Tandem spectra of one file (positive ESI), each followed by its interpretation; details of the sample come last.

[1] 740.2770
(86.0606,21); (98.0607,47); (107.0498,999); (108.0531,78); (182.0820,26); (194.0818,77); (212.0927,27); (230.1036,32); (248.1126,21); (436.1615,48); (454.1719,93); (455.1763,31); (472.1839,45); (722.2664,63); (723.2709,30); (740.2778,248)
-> Ion formula probably C34H46NO17+. Estimated probability 0.65. Retention time: 9.7 min.
Peak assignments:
740.2778 C34H46NO17+ precursor
472.1839 C21H30NO11+
454.1719 C21H28NO10+
436.1615 C21H26NO9+
194.0818 C10H12NO3+
107.0498 C7H7O+
98.0607 C5H8NO+

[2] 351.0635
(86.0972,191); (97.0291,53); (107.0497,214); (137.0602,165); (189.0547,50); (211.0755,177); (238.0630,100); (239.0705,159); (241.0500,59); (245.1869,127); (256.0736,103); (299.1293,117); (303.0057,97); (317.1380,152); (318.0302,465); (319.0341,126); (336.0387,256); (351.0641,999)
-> By mass alone: 107.0497 C7H7O+, 97.0291 C5H5O2+, 86.0972 C5H12N+. Commonly read as 86.0972 (leucine or isoleucine immonium), though other structures fit. Formula: undetermined. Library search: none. Retention time: 9.7 min.

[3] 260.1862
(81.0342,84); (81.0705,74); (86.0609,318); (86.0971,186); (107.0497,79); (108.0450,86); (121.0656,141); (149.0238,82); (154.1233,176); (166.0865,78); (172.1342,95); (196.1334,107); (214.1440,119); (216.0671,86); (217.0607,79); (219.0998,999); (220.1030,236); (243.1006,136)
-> Ion formula probably C13H26NO4+. Much of the strong signal is not assigned to this ion. Retention time: 9.7 min.

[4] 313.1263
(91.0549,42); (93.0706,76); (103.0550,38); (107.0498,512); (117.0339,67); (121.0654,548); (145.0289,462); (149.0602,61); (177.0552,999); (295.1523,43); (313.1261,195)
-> Ion formula probably C13H22NaO7+. Another ion of the same compound would help confirm this. Estimated probability 0.90. Retention time: 9.7 min.
Peak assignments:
313.1261 C13H22NaO7+ precursor
177.0552 C10H9O3+
149.0602 C9H9O2+
145.0289 C9H5O2+
121.0654 C8H9O+
117.0339 C8H5O+
107.0498 C7H7O+
93.0706 C7H9+
91.0549 C7H7+

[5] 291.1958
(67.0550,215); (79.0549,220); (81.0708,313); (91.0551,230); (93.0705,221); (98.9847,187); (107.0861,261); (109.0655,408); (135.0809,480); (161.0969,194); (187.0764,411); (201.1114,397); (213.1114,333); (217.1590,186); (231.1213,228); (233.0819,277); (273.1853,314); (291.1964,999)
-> Ion formula probably C18H27O3+. Estimated probability 0.79. Retention time: 9.7 min.
Peak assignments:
291.1964 C18H27O3+ precursor
217.1590 C15H21O+
161.0969 C11H13O+
135.0809 C9H11O+
109.0655 C7H9O+
107.0861 C8H11+
93.0705 C7H9+
91.0551 C7H7+
81.0708 C6H9+
79.0549 C6H7+
67.0550 C5H7+

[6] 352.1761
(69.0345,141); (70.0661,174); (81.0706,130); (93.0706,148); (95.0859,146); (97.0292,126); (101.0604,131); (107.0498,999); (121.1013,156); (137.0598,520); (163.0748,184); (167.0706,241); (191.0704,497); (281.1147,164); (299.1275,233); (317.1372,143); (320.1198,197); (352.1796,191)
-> Ion formula probably C18H26NO6+. Estimated probability 0.84. Retention time: 9.7 min.
Peak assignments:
352.1796 C18H26NO6+ precursor
191.0704 C11H11O3+
167.0706 C9H11O3+
137.0598 C8H9O2+
121.1013 C9H13+
107.0498 C7H7O+
101.0604 C5H9O2+
97.0292 C5H5O2+
95.0859 C7H11+
93.0706 C7H9+
81.0706 C6H9+
70.0661 C4H8N+
69.0345 C4H5O+

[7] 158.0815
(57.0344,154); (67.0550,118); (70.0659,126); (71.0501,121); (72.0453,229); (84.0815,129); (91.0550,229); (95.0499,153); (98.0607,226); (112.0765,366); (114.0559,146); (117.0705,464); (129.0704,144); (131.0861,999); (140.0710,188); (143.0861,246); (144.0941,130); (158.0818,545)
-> C7H12NO3+; most likely C7H11NO3 as [M+H]+. No structure assigned. Retention time: 9.7 min.

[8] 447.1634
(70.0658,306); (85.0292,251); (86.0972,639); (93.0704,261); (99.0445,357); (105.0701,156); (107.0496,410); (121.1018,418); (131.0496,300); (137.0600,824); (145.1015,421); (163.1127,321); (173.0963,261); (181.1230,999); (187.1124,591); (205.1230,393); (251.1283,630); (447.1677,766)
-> By mass alone: 163.1127 C11H15O+, 145.1015 C11H13+, 131.0496 C9H7O+, 121.1018 C9H13+, 107.0496 C7H7O+, 105.0701 C8H9+, 99.0445 C5H7O2+, 93.0704 C7H9+, 86.0972 C5H12N+, 85.0292 C4H5O2+, 70.0658 C4H8N+. Commonly read as 86.0972 (leucine or isoleucine immonium), 70.0658 (proline immonium), though other structures fit. Formula: undetermined. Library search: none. Retention time: 9.7 min.

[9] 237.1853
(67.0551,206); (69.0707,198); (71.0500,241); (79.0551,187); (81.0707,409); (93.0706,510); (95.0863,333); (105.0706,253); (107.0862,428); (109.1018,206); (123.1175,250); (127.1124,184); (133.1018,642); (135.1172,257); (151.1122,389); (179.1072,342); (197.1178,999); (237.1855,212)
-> C15H25O2+; most likely C15H24O2 as [M+H]+. No structure assigned. Estimated probability 0.94. Retention time: 9.7 min.
Peak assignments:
237.1855 C15H25O2+ precursor
179.1072 C11H15O2+
151.1122 C10H15O+
135.1172 C10H15+
133.1018 C10H13+
127.1124 C8H15O+
123.1175 C9H15+
109.1018 C8H13+
107.0862 C8H11+
105.0706 C8H9+
95.0863 C7H11+
93.0706 C7H9+
81.0707 C6H9+
79.0551 C6H7+
71.0500 C4H7O+
69.0707 C5H9+
67.0551 C5H7+

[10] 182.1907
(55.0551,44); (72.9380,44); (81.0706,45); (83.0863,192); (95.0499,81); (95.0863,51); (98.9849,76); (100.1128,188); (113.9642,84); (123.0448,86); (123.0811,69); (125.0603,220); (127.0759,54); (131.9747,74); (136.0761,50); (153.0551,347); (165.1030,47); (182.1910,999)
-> The ion is C12H24N+. Retention time: 9.7 min.

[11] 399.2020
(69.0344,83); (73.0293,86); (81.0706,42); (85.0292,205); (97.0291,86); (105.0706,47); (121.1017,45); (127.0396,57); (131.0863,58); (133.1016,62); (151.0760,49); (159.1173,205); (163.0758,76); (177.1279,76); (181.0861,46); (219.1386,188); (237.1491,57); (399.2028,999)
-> Losses from the precursor: C6H10O5 to 237.1491, C6H12O6 to 219.1386. By mass alone: 159.1173 C12H15+, 133.1016 C10H13+, 131.0863 C10H11+, 127.0396 C6H7O3+, 121.1017 C9H13+, 105.0706 C8H9+, 97.0291 C5H5O2+, 85.0292 C4H5O2+, 81.0706 C6H9+. Formula: undetermined. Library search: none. Retention time: 9.7 min.

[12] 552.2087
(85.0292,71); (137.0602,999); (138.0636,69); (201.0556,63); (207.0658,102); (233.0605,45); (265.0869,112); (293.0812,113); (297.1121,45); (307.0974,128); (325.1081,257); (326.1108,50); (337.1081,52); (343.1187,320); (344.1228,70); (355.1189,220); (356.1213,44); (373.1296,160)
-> Tentatively Aegineoside, COc1cc(C2Oc3c(OC)cc(C=CC(=O)O)cc3C2CO)ccc1OC1OC(CO)C(O)C(O)C1O or a related isomer (C26H30O12, [M+NH4]+). Class: 2-arylbenzofuran flavonoids. Estimated probability 0.51. Retention time: 9.7 min.
Peak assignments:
373.1296 C20H21O7+
355.1189 C20H19O6+
343.1187 C19H19O6+
325.1081 C19H17O5+
265.0869 C17H13O3+
233.0605 C16H9O2+
207.0658 C11H11O4+
201.0556 C12H9O3+
137.0602 C8H9O2+
85.0292 C4H5O2+

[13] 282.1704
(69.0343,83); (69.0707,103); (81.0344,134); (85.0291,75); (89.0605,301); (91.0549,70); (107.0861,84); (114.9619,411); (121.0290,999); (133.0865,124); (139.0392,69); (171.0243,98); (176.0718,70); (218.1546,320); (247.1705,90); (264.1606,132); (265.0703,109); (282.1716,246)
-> C15H24NO4+; most likely C15H23NO4 as [M+H]+. No structure assigned. Estimated probability 0.74. Retention time: 9.7 min.
Peak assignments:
282.1716 C15H24NO4+ precursor
264.1606 C15H22NO3+
218.1546 C14H20NO+
139.0392 C7H7O3+
121.0290 C7H5O2+
107.0861 C8H11+
91.0549 C7H7+
85.0291 C4H5O2+
81.0344 C5H5O+
69.0707 C5H9+
69.0343 C4H5O+
Possible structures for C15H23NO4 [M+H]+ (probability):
Cycloheximide, CC1CC(C)C(=O)C(C(O)CC2CC(=O)NC(=O)C2)C1 (0.06)
Myxofacycline C, CC(C)CCCCC(=O)c1cc(CCCC(=O)O)no1 (0.04)
none of these (0.90)

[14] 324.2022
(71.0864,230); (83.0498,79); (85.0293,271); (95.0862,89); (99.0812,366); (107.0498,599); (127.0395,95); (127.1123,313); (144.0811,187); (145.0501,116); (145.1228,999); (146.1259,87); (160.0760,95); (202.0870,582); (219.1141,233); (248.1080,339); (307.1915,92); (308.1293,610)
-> Ion formula probably C14H30NO7+. Another ion of the same compound would help confirm this. Estimated probability 0.73. Retention time: 9.8 min.
Peak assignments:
160.0760 C10H10NO+
145.1228 C8H17O2+
145.0501 C6H9O4+
144.0811 C10H10N+
127.1123 C8H15O+
127.0395 C6H7O3+
107.0498 C7H7O+
99.0812 C6H11O+
95.0862 C7H11+
85.0293 C4H5O2+
83.0498 C5H7O+
71.0864 C5H11+

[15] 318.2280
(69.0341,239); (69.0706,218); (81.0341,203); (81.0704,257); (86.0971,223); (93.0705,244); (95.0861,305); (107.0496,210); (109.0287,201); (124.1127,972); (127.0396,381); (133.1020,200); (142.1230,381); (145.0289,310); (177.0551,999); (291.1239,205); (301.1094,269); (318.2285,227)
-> Ion formula probably C16H32NO5+. A better scan would help confirm this. Estimated probability 0.75. Retention time: 9.8 min.
Peak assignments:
318.2285 C16H32NO5+ precursor
133.1020 C10H13+
127.0396 C6H7O3+
109.0287 C6H5O2+
107.0496 C7H7O+
95.0861 C7H11+
93.0705 C7H9+
81.0704 C6H9+
81.0341 C5H5O+
69.0706 C5H9+
69.0341 C4H5O+

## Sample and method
Organism or sample type: Cyrtopodium glutiniferum
MS platform: Q Exactive Plus
Preparation in this study: Orchid extracts analysed on a Q Exactive Plus mass spectrometer.
Study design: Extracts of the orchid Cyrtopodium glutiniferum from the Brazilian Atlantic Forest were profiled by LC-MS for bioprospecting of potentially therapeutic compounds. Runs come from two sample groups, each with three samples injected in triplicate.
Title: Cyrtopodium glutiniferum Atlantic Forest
